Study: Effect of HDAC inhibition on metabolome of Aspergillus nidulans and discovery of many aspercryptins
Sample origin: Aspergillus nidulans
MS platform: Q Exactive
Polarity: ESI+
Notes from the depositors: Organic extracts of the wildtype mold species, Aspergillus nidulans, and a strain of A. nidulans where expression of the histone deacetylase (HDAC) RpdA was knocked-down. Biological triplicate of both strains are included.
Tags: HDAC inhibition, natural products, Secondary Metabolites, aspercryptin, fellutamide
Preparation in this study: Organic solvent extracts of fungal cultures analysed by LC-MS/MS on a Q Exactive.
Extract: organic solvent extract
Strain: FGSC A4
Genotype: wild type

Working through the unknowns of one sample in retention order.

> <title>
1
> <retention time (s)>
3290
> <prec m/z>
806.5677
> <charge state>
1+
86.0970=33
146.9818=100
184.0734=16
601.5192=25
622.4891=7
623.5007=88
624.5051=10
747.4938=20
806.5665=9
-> Tentative composition C44H82NNaO8P+. Likely class: Glycerophospholipids.
Annotated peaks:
- 806.5665 precursor
- 747.4938 C41H73NaO8P+ (C3H9N lost)
- 146.9818 C2H5NaO4P+
- 86.0970 C5H12N+

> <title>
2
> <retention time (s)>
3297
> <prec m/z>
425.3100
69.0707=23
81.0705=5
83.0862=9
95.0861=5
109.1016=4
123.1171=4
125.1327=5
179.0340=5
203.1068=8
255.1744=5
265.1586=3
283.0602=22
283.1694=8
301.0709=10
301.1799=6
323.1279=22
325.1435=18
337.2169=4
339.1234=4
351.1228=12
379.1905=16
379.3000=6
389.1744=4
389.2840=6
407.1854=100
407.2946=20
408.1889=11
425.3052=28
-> Tentative composition C21H45O8+. The call may need more than this one scan. Some main peaks are unassigned, so the spectrum may be mixed.

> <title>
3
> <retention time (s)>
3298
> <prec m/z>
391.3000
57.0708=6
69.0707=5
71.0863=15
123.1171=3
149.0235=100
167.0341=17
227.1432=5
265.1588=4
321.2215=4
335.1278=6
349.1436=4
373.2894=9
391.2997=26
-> Tentative composition C28H39O+. Another ion of the same compound would help confirm this. Some main peaks are unassigned, so the spectrum may be mixed.

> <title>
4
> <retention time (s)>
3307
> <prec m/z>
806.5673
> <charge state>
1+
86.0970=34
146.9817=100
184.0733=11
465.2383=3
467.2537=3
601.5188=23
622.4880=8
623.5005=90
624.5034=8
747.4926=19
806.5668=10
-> Tentative composition C44H82NNaO8P+. Likely class: Glycerophospholipids.
Annotated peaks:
- 806.5668 precursor
- 747.4926 C41H73NaO8P+ (C3H9N lost)
- 146.9817 C2H5NaO4P+
- 86.0970 C5H12N+

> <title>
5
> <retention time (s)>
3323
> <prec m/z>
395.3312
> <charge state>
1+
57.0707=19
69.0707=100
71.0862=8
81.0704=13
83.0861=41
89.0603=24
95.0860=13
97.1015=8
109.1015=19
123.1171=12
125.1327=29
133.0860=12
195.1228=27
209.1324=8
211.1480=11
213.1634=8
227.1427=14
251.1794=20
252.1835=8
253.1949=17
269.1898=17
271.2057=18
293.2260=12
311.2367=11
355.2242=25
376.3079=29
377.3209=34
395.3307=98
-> C28H43O+; most likely C28H42O as [M+H]+. No structure assigned.
Annotated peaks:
- 395.3307 precursor
- 377.3209 C28H41+ (H2O lost)
- 311.2367 C22H31O+ (C6H12 lost)
- 293.2260 C22H29+
- 271.2057 C19H27O+
- 269.1898 C19H25O+
- 253.1949 C19H25+
- 251.1794 C19H23+
- 211.1480 C16H19+
- 209.1324 C16H17+
- 125.1327 C9H17+
- 123.1171 C9H15+
- 109.1015 C8H13+
- 97.1015 C7H13+
- 95.0860 C7H11+
- 83.0861 C6H11+
- 81.0704 C6H9+
- 71.0862 C5H11+
- 69.0707 C5H9+
- 57.0707 C4H9+
Possible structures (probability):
- CC(C)C(C)C=CC(C)C1CC=C2C3=C(CCC21C)C1(C)CCC(O)CC1=CC3 as [M+H]+ (17%)
- Cerevisterol, CC(C)C(C)C=CC(C)C1CCC2C3=CC(O)C4(O)CC(O)CCC4(C)C3CCC21C as [M+H-2H2O]+ (14%)
- something else (69%)

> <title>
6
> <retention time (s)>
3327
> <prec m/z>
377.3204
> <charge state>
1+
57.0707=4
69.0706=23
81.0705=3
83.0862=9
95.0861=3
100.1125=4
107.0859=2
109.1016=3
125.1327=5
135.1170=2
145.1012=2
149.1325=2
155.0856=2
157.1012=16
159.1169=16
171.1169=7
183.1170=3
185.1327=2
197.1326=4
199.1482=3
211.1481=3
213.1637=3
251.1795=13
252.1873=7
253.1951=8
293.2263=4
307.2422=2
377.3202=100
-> C28H41+; most likely C28H44O2 as [M+H-2H2O]+. No structure assigned. Likely class: Steroids and steroid derivatives.
Annotated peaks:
- 377.3202 precursor
- 307.2422 C23H31+ (C5H10 lost)
- 293.2263 C22H29+ (C6H12 lost)
- 253.1951 C19H25+
- 252.1873 C19H24+•
- 251.1795 C19H23+
- 213.1637 C16H21+
- 211.1481 C16H19+
- 199.1482 C15H19+
- 197.1326 C15H17+
- 185.1327 C14H17+
- 183.1170 C14H15+
- 171.1169 C13H15+
- 159.1169 C12H15+
- 157.1012 C12H13+
- 155.0856 C12H11+
- 149.1325 C11H17+
- 145.1012 C11H13+
- 135.1170 C10H15+
- 125.1327 C9H17+
- 109.1016 C8H13+
- 107.0859 C8H11+
- 95.0861 C7H11+
- 83.0862 C6H11+
- 81.0705 C6H9+
- 69.0706 C5H9+
- 57.0707 C4H9+
Possible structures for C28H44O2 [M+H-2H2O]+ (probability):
- 5,6-Epoxyergosterol, CC(C)C(C)C=CC(C)C1CCC2C3=CC4OC45CC(O)CCC5(C)C3CCC21C (15%)
- CC(C)C(C)C=CC(C)C1CCC2C3=CCC4(O)CC(O)CCC4(C)C3=CCC21C (in silico) (4%)
- CC(C)C(C)C=CC(C)C1CCC2C3=CC(O)C4=CC(O)CCC4(C)C3CCC21C (in silico) (4%)
- something else (77%)

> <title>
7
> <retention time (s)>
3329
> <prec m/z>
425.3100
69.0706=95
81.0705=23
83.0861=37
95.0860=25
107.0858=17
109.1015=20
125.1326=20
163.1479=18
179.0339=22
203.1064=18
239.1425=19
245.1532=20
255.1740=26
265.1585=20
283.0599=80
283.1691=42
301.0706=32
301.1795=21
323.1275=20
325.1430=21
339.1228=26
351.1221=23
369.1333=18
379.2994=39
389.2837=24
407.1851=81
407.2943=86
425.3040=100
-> Fragments with one fitting formula: 163.1479 C12H19+, 125.1326 C9H17+, 109.1015 C8H13+, 107.0858 C8H11+, 95.0860 C7H11+, 83.0861 C6H11+, 81.0705 C6H9+, 69.0706 C5H9+. No confident formula. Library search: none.

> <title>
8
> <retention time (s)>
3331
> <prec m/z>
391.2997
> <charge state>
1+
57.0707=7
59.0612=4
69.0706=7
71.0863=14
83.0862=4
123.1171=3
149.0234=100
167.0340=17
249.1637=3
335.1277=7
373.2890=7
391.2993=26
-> The ion is C28H39O+. Another ion of the same compound would help confirm this. Some main peaks are unassigned, so the spectrum may be mixed.

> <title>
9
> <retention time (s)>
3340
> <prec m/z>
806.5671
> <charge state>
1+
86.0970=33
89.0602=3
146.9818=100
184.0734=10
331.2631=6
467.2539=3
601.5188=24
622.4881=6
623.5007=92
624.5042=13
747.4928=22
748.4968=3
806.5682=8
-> Tentative composition C44H82NNaO8P+. Likely class: Glycerophospholipids.
Annotated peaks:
- 806.5682 precursor
- 747.4928 C41H73NaO8P+ (C3H9N lost)
- 146.9818 C2H5NaO4P+
- 86.0970 C5H12N+

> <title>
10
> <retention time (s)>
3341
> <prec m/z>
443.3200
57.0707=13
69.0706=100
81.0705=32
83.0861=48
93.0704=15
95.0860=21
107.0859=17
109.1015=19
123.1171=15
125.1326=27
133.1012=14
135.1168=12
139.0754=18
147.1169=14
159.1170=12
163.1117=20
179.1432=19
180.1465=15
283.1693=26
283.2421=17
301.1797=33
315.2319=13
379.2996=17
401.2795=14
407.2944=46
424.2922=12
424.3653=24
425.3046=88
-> Fragments with one fitting formula: 159.1170 C12H15+, 147.1169 C11H15+, 135.1168 C10H15+, 133.1012 C10H13+, 125.1326 C9H17+, 123.1171 C9H15+, 109.1015 C8H13+, 107.0859 C8H11+, 95.0860 C7H11+, 93.0704 C7H9+, 83.0861 C6H11+, 81.0705 C6H9+, 69.0706 C5H9+, 57.0707 C4H9+. No confident formula. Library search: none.

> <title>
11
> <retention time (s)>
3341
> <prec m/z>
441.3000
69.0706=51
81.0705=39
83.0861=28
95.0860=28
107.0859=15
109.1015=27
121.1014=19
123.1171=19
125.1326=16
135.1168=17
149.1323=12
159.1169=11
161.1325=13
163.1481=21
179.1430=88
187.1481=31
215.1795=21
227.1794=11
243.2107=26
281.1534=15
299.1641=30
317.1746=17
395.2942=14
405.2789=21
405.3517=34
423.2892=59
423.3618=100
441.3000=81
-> The ion is C28H41O4+.
Annotated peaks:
- 441.3000 precursor
- 423.2892 C28H39O3+ (H2O lost)
- 405.2789 C28H37O2+ (2 H2O lost)
- 395.2942 C27H39O2+ (CH2O2 lost)
- 317.1746 C19H25O4+
- 299.1641 C19H23O3+
- 281.1534 C19H21O2+
- 243.2107 C18H27+
- 227.1794 C17H23+
- 215.1795 C16H23+
- 187.1481 C14H19+
- 179.1430 C12H19O+
- 163.1481 C12H19+
- 161.1325 C12H17+
- 159.1169 C12H15+
- 149.1323 C11H17+
- 135.1168 C10H15+
- 125.1326 C9H17+
- 123.1171 C9H15+
- 121.1014 C9H13+
- 109.1015 C8H13+
- 107.0859 C8H11+
- 95.0860 C7H11+
- 83.0861 C6H11+
- 81.0705 C6H9+
- 69.0706 C5H9+

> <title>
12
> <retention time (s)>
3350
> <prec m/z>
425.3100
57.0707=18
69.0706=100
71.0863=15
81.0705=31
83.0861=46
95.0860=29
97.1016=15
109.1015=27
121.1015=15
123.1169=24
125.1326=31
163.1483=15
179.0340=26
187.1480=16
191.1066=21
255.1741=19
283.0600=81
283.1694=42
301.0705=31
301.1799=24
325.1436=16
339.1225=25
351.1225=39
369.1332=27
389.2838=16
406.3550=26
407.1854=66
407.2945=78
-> Fragments with one fitting formula: 163.1483 C12H19+, 125.1326 C9H17+, 123.1169 C9H15+, 121.1015 C9H13+, 109.1015 C8H13+, 97.1016 C7H13+, 95.0860 C7H11+, 83.0861 C6H11+, 81.0705 C6H9+, 71.0863 C5H11+, 69.0706 C5H9+, 57.0707 C4H9+. No confident formula. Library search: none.

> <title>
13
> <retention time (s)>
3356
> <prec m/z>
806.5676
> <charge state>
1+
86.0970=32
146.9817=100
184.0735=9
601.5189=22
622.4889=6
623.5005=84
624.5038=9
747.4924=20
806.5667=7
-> Tentative composition C44H82NNaO8P+. Likely class: Glycerophospholipids.
Annotated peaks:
- 806.5667 precursor
- 146.9817 C2H5NaO4P+
- 86.0970 C5H12N+

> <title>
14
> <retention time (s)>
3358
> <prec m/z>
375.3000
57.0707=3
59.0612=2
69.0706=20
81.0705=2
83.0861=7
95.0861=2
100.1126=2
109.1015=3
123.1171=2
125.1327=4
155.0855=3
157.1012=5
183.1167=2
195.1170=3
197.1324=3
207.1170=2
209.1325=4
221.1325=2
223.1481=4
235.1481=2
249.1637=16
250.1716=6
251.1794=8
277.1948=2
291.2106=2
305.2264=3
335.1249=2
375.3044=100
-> Fragments with one fitting formula: 157.1012 C12H13+, 155.0855 C12H11+, 125.1327 C9H17+, 123.1171 C9H15+, 109.1015 C8H13+, 100.1126 C6H14N+, 95.0861 C7H11+, 83.0861 C6H11+, 81.0705 C6H9+, 69.0706 C5H9+, 59.0612 C2H7N2+, 57.0707 C4H9+. Ranked ion formulas (unconfirmed): C23H39N2O2+ (58% of fragment height). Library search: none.

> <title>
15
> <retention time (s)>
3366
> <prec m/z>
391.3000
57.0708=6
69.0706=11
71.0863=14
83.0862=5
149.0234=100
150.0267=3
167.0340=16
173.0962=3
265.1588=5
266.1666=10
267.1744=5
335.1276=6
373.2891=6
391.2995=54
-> The ion is C28H39O+. Another ion of the same compound would help confirm this. Some main peaks are unassigned, so the spectrum may be mixed.

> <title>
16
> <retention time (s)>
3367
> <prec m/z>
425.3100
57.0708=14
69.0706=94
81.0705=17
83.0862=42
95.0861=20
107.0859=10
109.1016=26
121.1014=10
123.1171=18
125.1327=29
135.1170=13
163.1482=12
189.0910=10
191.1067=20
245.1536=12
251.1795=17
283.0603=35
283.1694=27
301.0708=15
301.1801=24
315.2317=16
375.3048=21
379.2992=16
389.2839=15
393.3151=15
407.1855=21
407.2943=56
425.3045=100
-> Fragments with one fitting formula: 163.1482 C12H19+, 135.1170 C10H15+, 125.1327 C9H17+, 123.1171 C9H15+, 121.1014 C9H13+, 109.1016 C8H13+, 107.0859 C8H11+, 95.0861 C7H11+, 83.0862 C6H11+, 81.0705 C6H9+, 69.0706 C5H9+. No confident formula. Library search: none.

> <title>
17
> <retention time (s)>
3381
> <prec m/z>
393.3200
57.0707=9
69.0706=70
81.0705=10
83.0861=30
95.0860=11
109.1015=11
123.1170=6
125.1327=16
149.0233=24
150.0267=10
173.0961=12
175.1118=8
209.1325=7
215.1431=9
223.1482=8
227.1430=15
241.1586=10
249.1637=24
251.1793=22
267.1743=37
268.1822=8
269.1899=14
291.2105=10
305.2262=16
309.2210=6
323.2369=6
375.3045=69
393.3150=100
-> Fragments with one fitting formula: 125.1327 C9H17+, 123.1170 C9H15+, 109.1015 C8H13+, 95.0860 C7H11+, 83.0861 C6H11+, 81.0705 C6H9+, 69.0706 C5H9+, 57.0707 C4H9+. No confident formula. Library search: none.

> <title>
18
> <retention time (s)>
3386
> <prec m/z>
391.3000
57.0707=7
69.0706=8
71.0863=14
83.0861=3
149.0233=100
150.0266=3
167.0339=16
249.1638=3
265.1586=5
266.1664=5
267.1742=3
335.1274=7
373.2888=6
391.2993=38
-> Tentative composition C28H39O+. Another ion of the same compound would help confirm this. Some main peaks are unassigned, so the spectrum may be mixed.

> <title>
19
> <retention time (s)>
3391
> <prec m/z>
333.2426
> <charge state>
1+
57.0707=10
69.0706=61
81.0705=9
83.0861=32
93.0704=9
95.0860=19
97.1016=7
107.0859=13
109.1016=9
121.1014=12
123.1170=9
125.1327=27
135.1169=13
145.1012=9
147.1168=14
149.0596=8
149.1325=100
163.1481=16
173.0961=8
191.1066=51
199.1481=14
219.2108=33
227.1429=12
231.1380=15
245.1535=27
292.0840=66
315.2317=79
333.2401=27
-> C21H33O3+; most likely C21H32O3 as [M+H]+. No structure assigned. Likely class: Prenol lipids.
Annotated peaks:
- 333.2401 precursor
- 315.2317 C21H31O2+ (H2O lost)
- 245.1535 C16H21O2+ (C5H12O lost)
- 231.1380 C15H19O2+
- 219.2108 C16H27+
- 199.1481 C15H19+
- 191.1066 C12H15O2+
- 173.0961 C12H13O+
- 163.1481 C12H19+
- 149.1325 C11H17+
- 149.0596 C9H9O2+
- 147.1168 C11H15+
- 145.1012 C11H13+
- 135.1169 C10H15+
- 125.1327 C9H17+
- 123.1170 C9H15+
- 121.1014 C9H13+
- 109.1016 C8H13+
- 107.0859 C8H11+
- 97.1016 C7H13+
- 95.0860 C7H11+
- 93.0704 C7H9+
- 83.0861 C6H11+
- 81.0705 C6H9+
- 69.0706 C5H9+
- 57.0707 C4H9+
Possible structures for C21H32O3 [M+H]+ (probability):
- Demethylincisterol A3, CC(C)C(C)C=CC(C)C1CCC2C3=CC(=O)OC3(O)CCC21C (17%)
- Camphosterol A, CC(C=CC(C)C1CCC2C3=CC(=O)OC3CCC21C)C(C)CO (12%)
- Fusariumin C, CCC(C)C(C)C=CC(C)C1CCC2=C(C(=O)O)C(=O)CCC21C (5%)
- Fusosteride A, CC(C)C(C)C=CC(C)C1CCC2=C(CC(=O)O)C(=O)CCC21C (5%)
- something else (61%)
